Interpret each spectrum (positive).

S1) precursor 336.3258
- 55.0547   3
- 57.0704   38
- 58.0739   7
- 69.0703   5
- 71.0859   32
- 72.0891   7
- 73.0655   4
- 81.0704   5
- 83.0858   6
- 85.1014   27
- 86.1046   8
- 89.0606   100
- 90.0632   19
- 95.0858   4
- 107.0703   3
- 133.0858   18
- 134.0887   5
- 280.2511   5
Ion formula probably C22H42NO+. This spectrum alone may not be enough to confirm it. Some main peaks are unassigned, so the spectrum may be mixed.

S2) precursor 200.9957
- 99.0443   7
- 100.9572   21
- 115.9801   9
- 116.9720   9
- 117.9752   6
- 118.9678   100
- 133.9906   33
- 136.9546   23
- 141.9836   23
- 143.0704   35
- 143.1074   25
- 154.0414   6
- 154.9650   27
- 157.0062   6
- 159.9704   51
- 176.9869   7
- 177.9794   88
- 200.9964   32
Reads as inorganic or metal-containing ion. Confidence 0.80.

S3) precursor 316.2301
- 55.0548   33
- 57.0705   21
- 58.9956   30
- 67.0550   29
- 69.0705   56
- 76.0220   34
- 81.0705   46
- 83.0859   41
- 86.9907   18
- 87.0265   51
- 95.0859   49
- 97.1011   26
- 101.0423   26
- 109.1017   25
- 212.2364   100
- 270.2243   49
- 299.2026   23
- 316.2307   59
C17H34NO2S+; most likely C17H33NO2S as [M+H]+. No structure assigned. Likely class: Carboxylic acids and derivatives. Confidence 0.96.
Possible structures for C17H33NO2S [M+H]+ (probability): 2-tridecyl-1,3-thiazolidine-4-carboxylic acid, CCCCCCCCCCCCCC1NC(C(=O)O)CS1 (0.42); none of these (0.58)
Assigned peaks: m/z 316.2307 C17H34NO2S+ precursor; m/z 109.1017 C8H13+; m/z 101.0423 C5H9S+; m/z 97.1011 C7H13+; m/z 95.0859 C7H11+; m/z 87.0265 C4H7S+; m/z 86.9907 C3H3OS+; m/z 83.0859 C6H11+; m/z 81.0705 C6H9+; m/z 76.0220 C2H6NS+; m/z 69.0705 C5H9+; m/z 67.0550 C5H7+; m/z 58.9956 C2H3S+; m/z 57.0705 C4H9+; m/z 55.0548 C4H7+

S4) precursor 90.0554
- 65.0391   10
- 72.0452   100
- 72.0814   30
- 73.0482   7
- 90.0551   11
Losses from the precursor: H2O to 72.0452.

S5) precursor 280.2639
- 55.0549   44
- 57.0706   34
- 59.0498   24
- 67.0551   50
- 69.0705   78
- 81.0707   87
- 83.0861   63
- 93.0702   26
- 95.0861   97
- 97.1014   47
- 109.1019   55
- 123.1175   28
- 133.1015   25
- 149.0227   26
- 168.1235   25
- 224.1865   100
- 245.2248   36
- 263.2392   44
Ion formula C18H34NO+; adduct and structure open. Likely class: Fatty Acyls. Confidence 1.00.
Assigned peaks: m/z 133.1015 C10H13+; m/z 123.1175 C9H15+; m/z 109.1019 C8H13+; m/z 97.1014 C7H13+; m/z 95.0861 C7H11+; m/z 93.0702 C7H9+; m/z 83.0861 C6H11+; m/z 81.0707 C6H9+; m/z 69.0705 C5H9+; m/z 67.0551 C5H7+; m/z 59.0498 C3H7O+; m/z 57.0706 C4H9+; m/z 55.0549 C4H7+

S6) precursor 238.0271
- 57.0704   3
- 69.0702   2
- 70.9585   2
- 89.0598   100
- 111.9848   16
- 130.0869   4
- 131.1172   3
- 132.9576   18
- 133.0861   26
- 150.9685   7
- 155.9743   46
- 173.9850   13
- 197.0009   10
Reads as iron adduct ion (FeC8H12N3O2+). Confidence 0.72.

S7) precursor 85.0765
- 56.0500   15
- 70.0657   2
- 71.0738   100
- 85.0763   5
C4H9N2+; most likely C4H8N2 as [M+H]+. No structure assigned.

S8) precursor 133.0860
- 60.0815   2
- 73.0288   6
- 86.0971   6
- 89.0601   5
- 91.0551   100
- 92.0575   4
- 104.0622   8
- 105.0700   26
Ion formula probably C6H13O3+. May be an in-source fragment. Some main peaks are unassigned, so the spectrum may be mixed.

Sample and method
Source given for the study: Rattus norvegicus
Instrument: Thermo Q Exactive HF-X Orbitrap
Preparation in this study: Cells washed with PBS, quenched in methanol, extracted with methanol:water 4:1 by freeze-thaw, reconstituted in methanol:water 7:3. HSS T3 reversed-phase UPLC, Q Exactive HF-X, positive and negative ESI, full scan m/z 75-1000 with data-dependent MS2.
Method: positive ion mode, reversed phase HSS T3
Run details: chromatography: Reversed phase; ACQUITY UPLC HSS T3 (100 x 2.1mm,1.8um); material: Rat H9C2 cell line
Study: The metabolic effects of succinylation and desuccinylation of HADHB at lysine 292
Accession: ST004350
